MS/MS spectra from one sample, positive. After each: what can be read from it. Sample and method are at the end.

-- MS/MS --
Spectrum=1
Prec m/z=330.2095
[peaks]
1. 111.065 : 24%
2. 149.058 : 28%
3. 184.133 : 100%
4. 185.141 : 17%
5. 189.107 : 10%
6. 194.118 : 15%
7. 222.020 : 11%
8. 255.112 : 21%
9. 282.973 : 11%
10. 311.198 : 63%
Fragments with one fitting formula: 111.065 C4H7N4+. No confident formula. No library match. RT 3.2 min.

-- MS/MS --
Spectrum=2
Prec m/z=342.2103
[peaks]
1. 111.069 : 13%
2. 128.071 : 7%
3. 163.077 : 15%
4. 180.145 : 9%
5. 184.127 : 7%
6. 198.148 : 100% C11H20NO2+
7. 199.153 : 12%
8. 208.141 : 10%
9. 291.030 : 6%
10. 323.197 : 16%
Ion formula probably C18H32NO3S+. Confidence 0.88. RT 3.3 min.

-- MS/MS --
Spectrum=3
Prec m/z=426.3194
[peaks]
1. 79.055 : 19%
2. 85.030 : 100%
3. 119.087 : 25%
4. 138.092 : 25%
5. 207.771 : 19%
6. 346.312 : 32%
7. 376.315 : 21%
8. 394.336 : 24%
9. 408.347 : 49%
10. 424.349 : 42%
Fragments with one fitting formula: 138.092 C8H12NO+, 85.030 C4H5O2+, 79.055 C6H7+. No confident formula. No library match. RT 6.7 min.

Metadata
Organism: Homo sapiens
Instrument: impact
Preparation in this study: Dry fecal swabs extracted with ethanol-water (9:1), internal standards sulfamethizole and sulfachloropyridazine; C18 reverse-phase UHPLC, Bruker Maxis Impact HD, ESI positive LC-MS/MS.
Material: feces
Clinical group: healthy
Method: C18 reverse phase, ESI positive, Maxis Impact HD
Extract: ethanol-water (9:1)
Time: day 2
Study: Malawi Legume Study
